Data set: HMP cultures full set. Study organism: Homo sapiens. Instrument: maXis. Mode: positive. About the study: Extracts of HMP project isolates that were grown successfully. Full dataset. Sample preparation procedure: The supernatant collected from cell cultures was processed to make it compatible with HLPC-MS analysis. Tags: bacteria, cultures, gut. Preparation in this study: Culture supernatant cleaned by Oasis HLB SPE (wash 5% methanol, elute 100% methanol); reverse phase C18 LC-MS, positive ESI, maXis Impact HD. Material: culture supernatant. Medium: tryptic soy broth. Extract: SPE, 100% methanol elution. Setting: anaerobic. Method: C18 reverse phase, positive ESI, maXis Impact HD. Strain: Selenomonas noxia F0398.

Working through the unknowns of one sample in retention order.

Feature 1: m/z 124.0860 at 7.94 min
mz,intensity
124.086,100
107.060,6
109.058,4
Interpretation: Neutral losses: NH3 to 107.060. C6H10N3+; most likely C6H9N3 as [M+H]+. No structure assigned. A better scan would help confirm this. (p = 0.82).
Ranked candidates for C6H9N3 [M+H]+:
- 4-methylpyridine-2,3-diamine, Cc1ccnc(N)c1N 0.16
- 4-methylpyridine-3,5-diamine, Cc1c(N)cncc1N 0.03
- something else 0.81

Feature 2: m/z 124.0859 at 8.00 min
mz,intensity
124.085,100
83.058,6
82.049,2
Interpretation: The ion is C6H10N3+. A better scan would help confirm this.

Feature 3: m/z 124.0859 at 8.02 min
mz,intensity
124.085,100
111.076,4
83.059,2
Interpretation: The ion is C6H10N3+. A better scan would help confirm this.

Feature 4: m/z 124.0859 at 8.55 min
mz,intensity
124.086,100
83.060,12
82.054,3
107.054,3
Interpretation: Tentative composition C6H10N3+. A better scan would help confirm this. (p = 0.88)

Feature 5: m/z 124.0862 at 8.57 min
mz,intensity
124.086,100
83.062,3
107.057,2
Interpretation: The ion is C6H10N3+. A better scan would help confirm this.

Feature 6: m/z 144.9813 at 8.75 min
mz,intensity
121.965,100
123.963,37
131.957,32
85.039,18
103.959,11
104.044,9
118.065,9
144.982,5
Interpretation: Likely inorganic or metal-containing ion. (p = 0.80)

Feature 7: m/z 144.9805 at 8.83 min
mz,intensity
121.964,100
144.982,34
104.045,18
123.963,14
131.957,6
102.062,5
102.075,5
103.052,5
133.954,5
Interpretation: Tentative composition C2H7ClO3P+. A better scan would help confirm this. Much of the strong signal is not assigned to this ion.

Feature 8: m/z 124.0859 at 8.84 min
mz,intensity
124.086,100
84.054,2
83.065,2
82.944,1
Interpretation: The ion is C6H10N3+. A better scan would help confirm this.

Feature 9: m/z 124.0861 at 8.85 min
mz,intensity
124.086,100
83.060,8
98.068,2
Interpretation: The ion is C6H10N3+. A better scan would help confirm this. (p = 0.97)

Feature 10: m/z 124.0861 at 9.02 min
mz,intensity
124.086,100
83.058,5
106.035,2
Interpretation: The ion is C6H10N3+. A better scan would help confirm this.

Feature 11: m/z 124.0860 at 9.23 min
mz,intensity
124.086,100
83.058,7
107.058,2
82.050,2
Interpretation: Neutral losses: NH3 to 107.058. The ion is C6H10N3+. A better scan would help confirm this.

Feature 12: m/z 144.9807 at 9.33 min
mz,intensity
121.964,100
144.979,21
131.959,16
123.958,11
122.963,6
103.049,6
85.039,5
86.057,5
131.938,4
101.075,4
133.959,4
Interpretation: Likely inorganic or metal-containing ion. (p = 0.80)

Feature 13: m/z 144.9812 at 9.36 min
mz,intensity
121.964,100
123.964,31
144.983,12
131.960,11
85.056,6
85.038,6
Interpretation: Likely inorganic or metal-containing ion. (p = 0.80)

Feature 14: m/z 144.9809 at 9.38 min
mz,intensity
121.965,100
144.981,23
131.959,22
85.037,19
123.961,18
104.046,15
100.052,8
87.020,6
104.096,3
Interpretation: Likely inorganic or metal-containing ion. (p = 0.80)

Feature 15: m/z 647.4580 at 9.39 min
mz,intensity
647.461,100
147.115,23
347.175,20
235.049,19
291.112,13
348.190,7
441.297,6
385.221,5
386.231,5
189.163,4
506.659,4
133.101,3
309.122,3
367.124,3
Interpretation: By mass alone: 133.101 C10H13+.

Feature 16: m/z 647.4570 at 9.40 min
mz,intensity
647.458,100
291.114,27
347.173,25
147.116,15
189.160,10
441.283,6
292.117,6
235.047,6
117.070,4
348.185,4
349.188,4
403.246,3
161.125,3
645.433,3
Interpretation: [M+H]+ of C42H63O3P; best candidate, uncertain: Irgafos 168, CC(C)(C)c1ccc(OP(Oc2ccc(C(C)(C)C)cc2C(C)(C)C)Oc2ccc(C(C)(C)C)cc2C(C)(C)C)c(C(C)(C)C)c1. Likely class: Benzene and substituted derivatives. (p = 0.64).
Ranked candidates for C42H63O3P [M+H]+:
- Irgafos 168, CC(C)(C)c1ccc(OP(Oc2ccc(C(C)(C)C)cc2C(C)(C)C)Oc2ccc(C(C)(C)C)cc2C(C)(C)C)c(C(C)(C)C)c1 0.64
- tris[2-tert-butyl-4-(2-methylpropyl)phenyl] phosphite, CC(C)Cc1ccc(OP(Oc2ccc(CC(C)C)cc2C(C)(C)C)Oc2ccc(CC(C)C)cc2C(C)(C)C)c(C(C)(C)C)c1 0.03
- something else 0.33

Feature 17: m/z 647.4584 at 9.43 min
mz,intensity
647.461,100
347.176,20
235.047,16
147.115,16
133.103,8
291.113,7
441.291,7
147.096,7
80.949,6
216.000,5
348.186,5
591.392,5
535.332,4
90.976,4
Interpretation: Neutral losses: C4H8 to 591.392. By mass alone: 147.115 C11H15+.

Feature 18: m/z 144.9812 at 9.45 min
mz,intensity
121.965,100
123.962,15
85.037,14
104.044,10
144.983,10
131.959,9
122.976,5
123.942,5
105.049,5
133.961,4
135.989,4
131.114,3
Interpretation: Tentative composition C2H7ClO3P+. A better scan would help confirm this. Much of the strong signal is not assigned to this ion.

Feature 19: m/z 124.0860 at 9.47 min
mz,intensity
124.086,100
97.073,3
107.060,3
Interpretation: C6H10N3+; most likely C6H9N3 as [M+H]+. No structure assigned. A better scan would help confirm this. (p = 0.75).
Ranked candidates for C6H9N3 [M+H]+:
- benzene-1,3,5-triamine, Nc1cc(N)cc(N)c1 0.23
- benzene-1,2,4-triamine, Nc1ccc(N)c(N)c1 0.05
- 5,6-dihydro-1,3-diazocin-4-amine, NC1=NC=NC=CCC1 0.04
- something else 0.68

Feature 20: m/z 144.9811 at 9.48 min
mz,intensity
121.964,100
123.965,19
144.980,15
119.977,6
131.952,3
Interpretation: Tentative composition C2H7ClO3P+. Much of the strong signal is not assigned to this ion.

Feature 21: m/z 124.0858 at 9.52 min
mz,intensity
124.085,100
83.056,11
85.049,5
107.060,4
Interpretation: Tentative composition C6H10N3+. A better scan would help confirm this.

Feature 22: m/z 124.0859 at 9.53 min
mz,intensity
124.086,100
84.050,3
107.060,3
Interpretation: The ion is C6H10N3+. A better scan would help confirm this.

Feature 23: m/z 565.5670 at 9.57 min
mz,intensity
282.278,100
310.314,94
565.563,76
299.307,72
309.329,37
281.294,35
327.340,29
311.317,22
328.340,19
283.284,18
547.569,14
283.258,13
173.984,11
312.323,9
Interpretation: Tentative composition C36H73N2O2+. A better scan would help confirm this.

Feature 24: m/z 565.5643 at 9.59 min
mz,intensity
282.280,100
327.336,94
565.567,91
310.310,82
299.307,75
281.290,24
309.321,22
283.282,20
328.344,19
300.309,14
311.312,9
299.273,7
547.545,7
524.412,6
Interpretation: The ion is C36H73N2O2+. A better scan would help confirm this.

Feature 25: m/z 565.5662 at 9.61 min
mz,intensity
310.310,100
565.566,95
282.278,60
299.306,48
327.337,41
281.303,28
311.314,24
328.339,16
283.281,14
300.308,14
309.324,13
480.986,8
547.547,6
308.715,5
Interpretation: [M+H]+ of C36H72N2O2; probably N-[2-(hexadecanoylamino)ethyl]octadecanamide, CCCCCCCCCCCCCCCCCC(=O)NCCNC(=O)CCCCCCCCCCCCCCC or a near isomer. Likely class: Fatty Acyls. A better scan would help confirm this. (p = 0.74).
Ranked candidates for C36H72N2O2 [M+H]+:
- N-[2-(hexadecanoylamino)ethyl]octadecanamide, CCCCCCCCCCCCCCCCCC(=O)NCCNC(=O)CCCCCCCCCCCCCCC 0.74
- something else 0.26

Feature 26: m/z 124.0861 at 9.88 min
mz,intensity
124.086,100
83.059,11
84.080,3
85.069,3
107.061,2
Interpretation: The ion is C6H10N3+. A better scan would help confirm this.

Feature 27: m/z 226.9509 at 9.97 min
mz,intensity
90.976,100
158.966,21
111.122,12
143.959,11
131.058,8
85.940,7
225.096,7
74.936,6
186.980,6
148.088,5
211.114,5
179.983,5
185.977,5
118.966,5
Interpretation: Reads as salt cluster ion (C3HO4F3Na3+). (p = 0.97)

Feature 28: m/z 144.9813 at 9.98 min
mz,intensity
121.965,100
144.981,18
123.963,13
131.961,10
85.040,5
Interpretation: Likely inorganic or metal-containing ion. (p = 0.80)

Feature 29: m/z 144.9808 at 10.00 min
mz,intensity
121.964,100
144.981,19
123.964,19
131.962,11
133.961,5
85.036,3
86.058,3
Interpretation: Likely inorganic or metal-containing ion. (p = 0.80)

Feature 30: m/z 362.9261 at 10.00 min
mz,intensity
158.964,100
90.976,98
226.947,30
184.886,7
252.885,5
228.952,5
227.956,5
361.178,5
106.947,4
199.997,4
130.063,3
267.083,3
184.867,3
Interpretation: Likely inorganic or metal-containing ion. (p = 0.80)
